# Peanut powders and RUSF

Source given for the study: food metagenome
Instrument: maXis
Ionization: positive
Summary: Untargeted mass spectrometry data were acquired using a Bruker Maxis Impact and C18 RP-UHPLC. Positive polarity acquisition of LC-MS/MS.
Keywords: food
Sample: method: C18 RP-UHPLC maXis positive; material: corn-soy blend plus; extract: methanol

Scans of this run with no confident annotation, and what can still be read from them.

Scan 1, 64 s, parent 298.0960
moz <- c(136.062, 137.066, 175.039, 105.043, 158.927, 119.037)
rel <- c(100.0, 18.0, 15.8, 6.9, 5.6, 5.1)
[M+H]+ of C11H15N5O3S, probably 5'-methylthioadenosine, CSCC1OC(n2cnc3c(N)ncnc32)C(O)C1O.
Candidates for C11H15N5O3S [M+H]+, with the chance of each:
  5'-methylthioadenosine, CSCC1OC(n2cnc3c(N)ncnc32)C(O)C1O, p=0.72
  something else, p=0.28

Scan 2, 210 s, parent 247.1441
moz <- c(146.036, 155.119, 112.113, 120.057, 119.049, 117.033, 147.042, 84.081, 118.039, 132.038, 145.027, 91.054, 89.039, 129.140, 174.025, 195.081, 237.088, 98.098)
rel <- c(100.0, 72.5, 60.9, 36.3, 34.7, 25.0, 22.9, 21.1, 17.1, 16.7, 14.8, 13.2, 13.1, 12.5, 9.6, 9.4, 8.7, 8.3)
Small ions: 91.054 C7H7+, 84.081 C5H10N+.

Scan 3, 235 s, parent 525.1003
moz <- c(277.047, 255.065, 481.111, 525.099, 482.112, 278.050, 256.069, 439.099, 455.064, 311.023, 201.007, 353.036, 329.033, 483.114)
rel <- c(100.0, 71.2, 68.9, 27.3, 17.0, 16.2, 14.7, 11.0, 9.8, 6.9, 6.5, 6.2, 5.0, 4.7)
Precursor loses CO2 to 481.111, C3H2O3 to 439.099. [M+Na]+ of C24H22O12; probably Malonyldaidzin, O=C(O)CC(=O)OCC1OC(Oc2ccc3c(=O)c(-c4ccc(O)cc4)coc3c2)C(O)C(O)C1O or a near isomer.
Candidates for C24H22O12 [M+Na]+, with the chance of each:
  Malonyldaidzin, O=C(O)CC(=O)OCC1OC(Oc2ccc3c(=O)c(-c4ccc(O)cc4)coc3c2)C(O)C(O)C1O, p=0.43
  O=C(O)CC(=O)OCC1OC(Oc2cc(O)c3c(=O)c(-c4ccccc4)coc3c2)C(O)C(O)C1O, p=0.07
  something else, p=0.50

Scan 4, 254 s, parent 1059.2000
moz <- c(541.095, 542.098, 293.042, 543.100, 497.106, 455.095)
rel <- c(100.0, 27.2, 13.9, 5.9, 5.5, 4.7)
Fragment formulas: 497.106 C23H22NaO11+, 455.095 C21H20NaO10+, 293.042 C15H10NaO5+. Ion formula C48H44NaO26+; adduct and structure open. Much of the strong signal is not assigned to this ion.

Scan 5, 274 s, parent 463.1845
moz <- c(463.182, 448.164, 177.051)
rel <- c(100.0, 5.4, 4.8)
Ion formula C24H28N2NaO6+; adduct and structure open. This ion alone may not settle the call.

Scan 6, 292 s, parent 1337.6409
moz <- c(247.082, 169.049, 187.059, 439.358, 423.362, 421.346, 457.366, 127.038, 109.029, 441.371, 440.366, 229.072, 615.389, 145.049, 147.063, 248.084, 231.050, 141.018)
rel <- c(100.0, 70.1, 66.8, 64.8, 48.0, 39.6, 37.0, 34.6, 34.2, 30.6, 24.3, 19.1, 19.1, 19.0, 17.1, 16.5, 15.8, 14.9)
Peaks explained: 439.358 C30H47O2+, 247.082 C10H15O7+, 187.059 C8H11O5+, 169.049 C8H9O4+. Likely formula C63H100O30 ([M+H]+, ion C63H101O30+).

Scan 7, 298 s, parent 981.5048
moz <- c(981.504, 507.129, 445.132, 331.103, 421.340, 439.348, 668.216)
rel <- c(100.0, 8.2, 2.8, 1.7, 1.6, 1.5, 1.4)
Assigned ions: 507.129 C27H23O10+, 445.132 C17H26NaO12+, 331.103 C14H19O9+. Best ion formula, uncertain: C48H78NaO19+.
Candidates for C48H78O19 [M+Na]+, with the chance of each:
  CC1OC(OC2C(OC3C(OC4CCC5(C)C(CCC6(C)C5CC=C5C7CC(C)(CO)CC(O)C7(C)CCC56C)C4(C)CO)OC(C(=O)O)C(O)C3O)OC(CO)C(O)C2O)C(O)C(O)C1O, p=0.22
  soyasaponin A3, CC1OC(OC2C(OC3C(OC4CCC5(C)C(CCC6(C)C5CC=C5C7CC(C)(C)C(O)C(O)C7(C)CCC56C)C4(C)CO)OC(C(=O)O)C(O)C3O)OC(CO)C(O)C2O)C(O)C(O)C1O, p=0.06
  something else, p=0.72

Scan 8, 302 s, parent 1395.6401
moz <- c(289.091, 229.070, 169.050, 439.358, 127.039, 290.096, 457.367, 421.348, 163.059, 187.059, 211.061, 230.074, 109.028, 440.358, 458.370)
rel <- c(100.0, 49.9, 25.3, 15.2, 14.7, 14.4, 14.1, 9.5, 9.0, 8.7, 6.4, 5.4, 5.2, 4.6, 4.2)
Small ions: 169.050 C8H9O4+, 127.039 C6H7O3+, 109.028 C6H5O2+.

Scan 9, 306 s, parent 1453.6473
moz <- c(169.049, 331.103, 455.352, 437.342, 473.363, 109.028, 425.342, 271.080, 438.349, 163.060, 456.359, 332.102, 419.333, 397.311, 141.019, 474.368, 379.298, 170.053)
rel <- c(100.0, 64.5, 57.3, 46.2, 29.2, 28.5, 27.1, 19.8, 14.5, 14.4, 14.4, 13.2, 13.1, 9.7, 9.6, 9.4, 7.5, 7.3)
Small ions: 163.060 C6H11O5+, 109.028 C6H5O2+.

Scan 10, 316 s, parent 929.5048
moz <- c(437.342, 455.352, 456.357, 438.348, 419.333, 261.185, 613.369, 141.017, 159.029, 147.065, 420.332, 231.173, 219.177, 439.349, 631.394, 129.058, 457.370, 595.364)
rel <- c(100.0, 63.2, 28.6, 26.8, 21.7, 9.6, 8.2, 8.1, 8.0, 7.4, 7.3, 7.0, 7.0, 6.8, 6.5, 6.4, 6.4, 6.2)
Best ion formula, uncertain: C47H75O18+. The selected precursor is its M+2 isotope peak.

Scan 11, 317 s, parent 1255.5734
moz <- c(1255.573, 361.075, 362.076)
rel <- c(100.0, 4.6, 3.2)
Likely formula C59H92O27 ([M+Na]+, ion C59H92NaO27+). This ion alone may not settle the call.

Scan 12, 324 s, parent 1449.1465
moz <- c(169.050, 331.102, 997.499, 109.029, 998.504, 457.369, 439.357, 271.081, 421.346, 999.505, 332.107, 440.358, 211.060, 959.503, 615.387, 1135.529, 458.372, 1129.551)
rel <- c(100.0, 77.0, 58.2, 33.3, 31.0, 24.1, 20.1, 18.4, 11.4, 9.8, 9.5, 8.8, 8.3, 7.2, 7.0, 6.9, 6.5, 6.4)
Small ions: 169.050 C8H9O4+, 109.029 C6H5O2+.

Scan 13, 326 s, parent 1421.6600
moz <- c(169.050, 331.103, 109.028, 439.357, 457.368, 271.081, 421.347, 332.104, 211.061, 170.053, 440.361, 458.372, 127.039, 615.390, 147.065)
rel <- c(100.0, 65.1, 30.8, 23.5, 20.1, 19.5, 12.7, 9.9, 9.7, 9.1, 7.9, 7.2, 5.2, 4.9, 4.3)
Small ions: 169.050 C8H9O4+, 127.039 C6H7O3+, 109.028 C6H5O2+.

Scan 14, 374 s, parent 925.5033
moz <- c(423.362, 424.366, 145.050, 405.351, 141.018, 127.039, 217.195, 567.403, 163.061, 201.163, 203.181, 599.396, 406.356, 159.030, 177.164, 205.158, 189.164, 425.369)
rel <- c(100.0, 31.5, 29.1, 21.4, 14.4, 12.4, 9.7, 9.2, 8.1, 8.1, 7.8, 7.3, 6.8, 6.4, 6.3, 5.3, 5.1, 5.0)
Small ions: 163.061 C7H7N4O+, 145.050 C6H9O4+, 141.018 C6H5O4+, 127.039 C6H7O3+.

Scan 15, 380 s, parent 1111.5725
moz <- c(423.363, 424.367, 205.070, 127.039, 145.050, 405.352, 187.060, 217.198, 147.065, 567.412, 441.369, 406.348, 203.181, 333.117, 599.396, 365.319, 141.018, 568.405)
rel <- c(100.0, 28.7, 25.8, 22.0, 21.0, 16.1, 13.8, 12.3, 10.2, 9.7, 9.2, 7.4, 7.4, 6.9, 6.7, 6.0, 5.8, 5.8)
Best ion formula, uncertain: C56H87O22+.
